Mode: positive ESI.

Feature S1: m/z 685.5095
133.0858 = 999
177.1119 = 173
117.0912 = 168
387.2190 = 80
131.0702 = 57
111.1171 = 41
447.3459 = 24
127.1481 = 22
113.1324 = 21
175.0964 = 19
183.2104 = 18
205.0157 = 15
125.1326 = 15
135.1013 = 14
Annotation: By mass alone: 133.0858 C6H13O3+, 131.0702 C6H11O3+, 117.0912 C6H13O2+. No formula scored well. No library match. Eluted at 6.1 min.

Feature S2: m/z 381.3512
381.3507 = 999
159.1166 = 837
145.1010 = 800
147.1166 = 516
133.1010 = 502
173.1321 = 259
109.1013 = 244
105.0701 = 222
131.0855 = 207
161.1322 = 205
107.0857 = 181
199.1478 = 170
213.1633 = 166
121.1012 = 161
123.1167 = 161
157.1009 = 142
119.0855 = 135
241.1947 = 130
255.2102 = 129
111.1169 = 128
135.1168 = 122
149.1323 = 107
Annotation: By mass alone: 173.1321 C13H17+, 161.1322 C12H17+, 159.1166 C12H15+, 157.1009 C12H13+, 149.1323 C11H17+, 147.1166 C11H15+, 145.1010 C11H13+, 135.1168 C10H15+, 133.1010 C10H13+, 131.0855 C10H11+, 123.1167 C9H15+, 119.0855 C9H11+, 111.1169 C8H15+, 109.1013 C8H13+, 107.0857 C8H11+, 105.0701 C8H9+. No formula scored well. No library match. Eluted at 6.1 min.

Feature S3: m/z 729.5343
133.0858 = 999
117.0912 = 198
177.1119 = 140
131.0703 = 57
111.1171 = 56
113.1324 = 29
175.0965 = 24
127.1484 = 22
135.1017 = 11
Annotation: By mass alone: 133.0858 C6H13O3+, 131.0703 C6H11O3+, 117.0912 C6H13O2+, 111.1171 C8H15+. No formula scored well. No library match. Eluted at 6.0 min.

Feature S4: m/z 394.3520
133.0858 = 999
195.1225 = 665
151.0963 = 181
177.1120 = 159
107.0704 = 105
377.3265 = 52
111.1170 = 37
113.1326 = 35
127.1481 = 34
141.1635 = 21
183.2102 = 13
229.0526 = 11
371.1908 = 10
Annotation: By mass alone: 133.0858 C6H13O3+, 107.0704 C4H11O3+. No formula scored well. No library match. Eluted at 6.1 min.

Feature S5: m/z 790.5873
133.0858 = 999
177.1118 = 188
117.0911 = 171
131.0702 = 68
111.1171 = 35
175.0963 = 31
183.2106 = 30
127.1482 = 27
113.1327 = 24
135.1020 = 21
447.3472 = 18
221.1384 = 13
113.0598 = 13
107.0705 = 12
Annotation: By mass alone: 133.0858 C6H13O3+, 131.0702 C6H11O3+, 117.0911 C6H13O2+. No formula scored well. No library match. Eluted at 6.1 min.

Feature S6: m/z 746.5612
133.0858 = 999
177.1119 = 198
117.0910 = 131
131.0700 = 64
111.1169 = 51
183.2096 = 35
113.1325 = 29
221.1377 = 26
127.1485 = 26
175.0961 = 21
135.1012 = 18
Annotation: By mass alone: 133.0858 C6H13O3+, 131.0700 C6H11O3+, 117.0910 C6H13O2+, 111.1169 C8H15+. No formula scored well. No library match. Eluted at 6.1 min.

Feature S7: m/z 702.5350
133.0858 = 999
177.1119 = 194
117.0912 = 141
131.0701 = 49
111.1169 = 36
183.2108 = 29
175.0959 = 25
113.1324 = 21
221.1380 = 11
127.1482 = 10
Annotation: By mass alone: 133.0858 C6H13O3+, 117.0912 C6H13O2+. No formula scored well. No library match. Eluted at 6.1 min.

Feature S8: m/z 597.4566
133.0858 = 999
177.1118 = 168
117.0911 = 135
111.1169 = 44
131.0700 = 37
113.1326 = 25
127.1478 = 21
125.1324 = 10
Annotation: By mass alone: 133.0858 C6H13O3+, 117.0911 C6H13O2+. No formula scored well. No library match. Eluted at 6.0 min.

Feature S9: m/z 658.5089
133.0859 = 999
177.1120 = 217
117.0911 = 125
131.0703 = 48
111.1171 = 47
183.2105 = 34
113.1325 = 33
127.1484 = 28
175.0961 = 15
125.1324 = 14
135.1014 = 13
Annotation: By mass alone: 133.0859 C6H13O3+, 117.0911 C6H13O2+. No formula scored well. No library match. Eluted at 6.1 min.

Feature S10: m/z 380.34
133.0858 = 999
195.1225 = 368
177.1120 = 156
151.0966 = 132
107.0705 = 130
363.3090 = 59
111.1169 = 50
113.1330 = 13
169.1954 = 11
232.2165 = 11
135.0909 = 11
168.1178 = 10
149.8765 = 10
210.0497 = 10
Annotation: By mass alone: 133.0858 C6H13O3+, 111.1169 C8H15+, 107.0705 C4H11O3+. No formula scored well. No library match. Eluted at 6.0 min.

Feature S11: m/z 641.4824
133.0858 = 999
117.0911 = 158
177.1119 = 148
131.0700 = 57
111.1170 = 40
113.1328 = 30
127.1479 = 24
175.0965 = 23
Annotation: By mass alone: 133.0858 C6H13O3+, 131.0700 C6H11O3+, 117.0911 C6H13O2+. No formula scored well. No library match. Eluted at 6.0 min.

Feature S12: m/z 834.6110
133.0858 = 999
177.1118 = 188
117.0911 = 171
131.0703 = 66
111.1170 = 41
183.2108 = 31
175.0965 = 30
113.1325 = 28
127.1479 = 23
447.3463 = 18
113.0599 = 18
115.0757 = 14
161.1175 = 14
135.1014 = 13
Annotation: By mass alone: 133.0858 C6H13O3+, 131.0703 C6H11O3+, 117.0911 C6H13O2+. No formula scored well. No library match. Eluted at 6.1 min.

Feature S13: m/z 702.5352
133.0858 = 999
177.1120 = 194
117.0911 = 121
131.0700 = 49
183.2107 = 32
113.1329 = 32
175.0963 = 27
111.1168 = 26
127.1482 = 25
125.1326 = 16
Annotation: By mass alone: 133.0858 C6H13O3+, 117.0911 C6H13O2+. No formula scored well. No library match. Eluted at 6.1 min.

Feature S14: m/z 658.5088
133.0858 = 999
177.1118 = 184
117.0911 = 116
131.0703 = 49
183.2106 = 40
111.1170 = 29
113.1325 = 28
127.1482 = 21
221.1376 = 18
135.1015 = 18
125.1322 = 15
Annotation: By mass alone: 133.0858 C6H13O3+, 117.0911 C6H13O2+. No formula scored well. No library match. Eluted at 6.1 min.

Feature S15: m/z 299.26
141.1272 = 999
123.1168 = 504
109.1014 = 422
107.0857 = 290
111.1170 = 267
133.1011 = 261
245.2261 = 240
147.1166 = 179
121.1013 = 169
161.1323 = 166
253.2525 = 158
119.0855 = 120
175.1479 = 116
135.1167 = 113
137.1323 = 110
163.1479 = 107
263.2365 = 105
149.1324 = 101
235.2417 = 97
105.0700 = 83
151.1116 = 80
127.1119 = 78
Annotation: By mass alone: 127.1119 C8H15O+, 123.1168 C9H15+, 111.1170 C8H15+, 109.1014 C8H13+. No formula scored well. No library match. Eluted at 6.0 min.

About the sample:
The study covers: Homo sapiens, Felis catus
MS platform: qExactive
Method: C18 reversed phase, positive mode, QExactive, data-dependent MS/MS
Extract: 70% methanol swab extract
Data set: Fermentation Festival Samples GNPS
